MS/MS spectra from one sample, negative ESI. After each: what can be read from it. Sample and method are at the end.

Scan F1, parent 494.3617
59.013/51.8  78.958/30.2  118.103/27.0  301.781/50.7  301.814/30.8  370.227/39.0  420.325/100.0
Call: Ion formula probably C25H53NO6P-. This scan alone may not settle the call. It comes off at 2.4 min. Energy setting: 40.

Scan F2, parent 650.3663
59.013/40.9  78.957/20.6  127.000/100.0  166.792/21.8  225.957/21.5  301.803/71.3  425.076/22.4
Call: Ion formula probably C29H58NNaO11P-. Another ion of the same compound would help confirm this. It comes off at 2.5 min. Energy setting: 40.

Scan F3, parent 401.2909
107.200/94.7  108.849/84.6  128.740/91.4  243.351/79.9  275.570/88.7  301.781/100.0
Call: Ion formula probably C22H41O6-. This scan alone may not settle the call. Much of the strong signal is not assigned to this ion. It comes off at 2.5 min. Energy setting: 40.

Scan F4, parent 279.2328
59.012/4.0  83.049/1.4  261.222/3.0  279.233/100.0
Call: Ion formula probably C18H31O2-. It comes off at 2.5 min. Energy setting: 40.
Assigned peaks: 279.233 = C18H31O2- precursor | 261.222 = C18H29O- (H2O lost) | 83.049 = C5H7O-

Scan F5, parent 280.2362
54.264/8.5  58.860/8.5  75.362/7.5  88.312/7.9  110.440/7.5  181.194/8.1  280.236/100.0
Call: Ion formula probably C18H31O2-. What was isolated is the M+1 isotope of that ion. It comes off at 2.6 min. Energy setting: 40.

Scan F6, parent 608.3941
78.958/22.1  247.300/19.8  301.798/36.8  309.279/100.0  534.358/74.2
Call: The ion is C30H59NO9P-. It comes off at 2.6 min. Energy setting: 40.

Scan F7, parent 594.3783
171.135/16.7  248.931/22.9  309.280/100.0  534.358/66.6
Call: Likely the lipid LPC 20:1 (C28H56NO7P, [M+HCOO]-). It comes off at 2.6 min. Energy setting: 40.

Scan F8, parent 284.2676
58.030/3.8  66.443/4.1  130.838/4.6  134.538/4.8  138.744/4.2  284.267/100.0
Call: Ion formula probably C18H35O2-. What was isolated is the M+1 isotope of that ion. It comes off at 2.8 min. Energy setting: 40.

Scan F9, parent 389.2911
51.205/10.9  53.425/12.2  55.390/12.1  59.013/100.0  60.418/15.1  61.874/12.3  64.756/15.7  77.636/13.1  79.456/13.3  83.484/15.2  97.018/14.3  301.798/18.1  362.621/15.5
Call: Ion formula probably C21H41O6-. Much of the strong signal is not assigned to this ion. It comes off at 2.8 min. Energy setting: 40.

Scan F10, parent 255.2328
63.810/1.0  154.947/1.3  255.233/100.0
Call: Ion formula probably C16H31O2-. This scan alone may not settle the call. It comes off at 2.8 min. Energy setting: 40.

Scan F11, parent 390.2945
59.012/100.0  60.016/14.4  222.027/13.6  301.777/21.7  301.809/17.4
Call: Ion formula probably C21H41O6-. What was isolated is the M+1 isotope of that ion. It comes off at 2.8 min. Energy setting: 40.

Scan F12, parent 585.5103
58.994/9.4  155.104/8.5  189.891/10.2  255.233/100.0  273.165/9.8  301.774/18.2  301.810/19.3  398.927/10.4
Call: Ion formula probably C35H69O6-. It comes off at 2.8 min. Energy setting: 40.
Assigned peaks: 255.233 = C16H31O2-

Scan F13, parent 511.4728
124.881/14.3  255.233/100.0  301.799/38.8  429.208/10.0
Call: The ion is C32H63O4-. This scan alone may not settle the call. It comes off at 2.8 min. Energy setting: 40.
Assigned peaks: 255.233 = C16H31O2-

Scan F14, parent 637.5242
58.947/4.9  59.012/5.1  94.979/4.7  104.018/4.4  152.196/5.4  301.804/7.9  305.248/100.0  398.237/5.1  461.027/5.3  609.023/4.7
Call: Ion formula probably C39H71O6-. What was isolated is the M+2 isotope of that ion. It comes off at 2.8 min. Energy setting: 40.

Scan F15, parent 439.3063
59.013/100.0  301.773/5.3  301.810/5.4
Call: Ion formula probably C23H44NaO6-. Another ion of the same compound would help confirm this. It comes off at 2.9 min. Energy setting: 40.

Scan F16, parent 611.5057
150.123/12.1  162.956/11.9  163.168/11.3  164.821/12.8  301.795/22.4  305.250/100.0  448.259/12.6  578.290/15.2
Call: Ion formula probably C40H67O4-. It comes off at 2.9 min. Energy setting: 40.

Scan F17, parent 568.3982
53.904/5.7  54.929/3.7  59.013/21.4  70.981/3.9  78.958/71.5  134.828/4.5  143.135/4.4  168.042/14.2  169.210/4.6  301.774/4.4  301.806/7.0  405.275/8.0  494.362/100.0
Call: C28H59NO8P-; most likely C26H56NO6P as [M+CH3COO]-. No structure assigned. Class: Glycerophospholipids. It comes off at 2.9 min. Energy setting: 40.
Assigned peaks: 494.362 = C25H53NO6P- (C3H6O2 lost) | 168.042 = C4H11NO4P-

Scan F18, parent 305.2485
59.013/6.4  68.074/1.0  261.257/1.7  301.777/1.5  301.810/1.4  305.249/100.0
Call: Ion formula probably C20H33O2-. It comes off at 2.9 min. Energy setting: 40.

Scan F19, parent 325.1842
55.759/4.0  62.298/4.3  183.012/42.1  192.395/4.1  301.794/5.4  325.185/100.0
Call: [M-H]- of C18H30O3S; a weak lead is 4-dodecan-3-ylbenzenesulfonic acid, CCCCCCCCCC(CC)c1ccc(S(=O)(=O)O)cc1 or something close to it. Class: Benzene and substituted derivatives. It comes off at 2.9 min. Energy setting: 40.
Ranked candidates for C18H30O3S [M-H]-: 4-dodecan-3-ylbenzenesulfonic acid, CCCCCCCCCC(CC)c1ccc(S(=O)(=O)O)cc1 (28%) | Dodecylbenzenesulfonic acid, CCCCCCCCCCCCc1ccc(S(=O)(=O)O)cc1 (9%) | 4-dodecan-4-ylbenzenesulfonic acid, CCCCCCCCC(CCC)c1ccc(S(=O)(=O)O)cc1 (7%) | 4-dodecan-6-ylbenzenesulfonic acid, CCCCCCC(CCCCC)c1ccc(S(=O)(=O)O)cc1 (6%) | 4-dodecan-5-ylbenzenesulfonic acid, CCCCCCCC(CCCC)c1ccc(S(=O)(=O)O)cc1 (6%) | something else (44%)
Assigned peaks: 325.185 = C18H29O3S- precursor | 183.012 = C8H7O3S-

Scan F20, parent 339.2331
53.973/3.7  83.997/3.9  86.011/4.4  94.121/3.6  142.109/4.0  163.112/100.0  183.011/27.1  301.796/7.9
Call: Ion formula probably C23H31O2-. It comes off at 2.9 min. Energy setting: 40.
Ranked candidates for C23H32O2 [M-H]-: 2,2`-Methylenebis(6-tert-butyl-p-cresol), Cc1cc(Cc2cc(C)cc(C(C)(C)C)c2O)c(O)c(C(C)(C)C)c1 (21%) | Cc1ccc(Cc2ccc(C)c(C(C)(C)C)c2O)c(O)c1C(C)(C)C (5%) | something else (74%)
Assigned peaks: 163.112 = C11H15O-

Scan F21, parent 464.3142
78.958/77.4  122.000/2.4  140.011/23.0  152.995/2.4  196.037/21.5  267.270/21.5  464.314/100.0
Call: The ion is C23H47NO6P-. It comes off at 2.9 min. Energy setting: 40.

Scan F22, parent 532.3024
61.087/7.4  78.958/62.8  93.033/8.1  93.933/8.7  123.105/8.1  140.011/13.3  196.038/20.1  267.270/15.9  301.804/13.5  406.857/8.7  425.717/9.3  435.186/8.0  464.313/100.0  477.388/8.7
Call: A weak lead: LPE O-18:1, C23H48NO6P, [M-H+HCOONa]-. Another ion of the same compound would help confirm this. It comes off at 2.9 min. Energy setting: 40.
Assigned peaks: 93.033 = C6H5O-

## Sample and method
Organism or sample type: Homo sapiens; Rickettsia parkeri
MS platform: Thermo Q Exactive HF hybrid Orbitrap
Strain: A549
Material: A549 cells
Treatment: Rickettsia parkeri infection
Time: 4 days
Project: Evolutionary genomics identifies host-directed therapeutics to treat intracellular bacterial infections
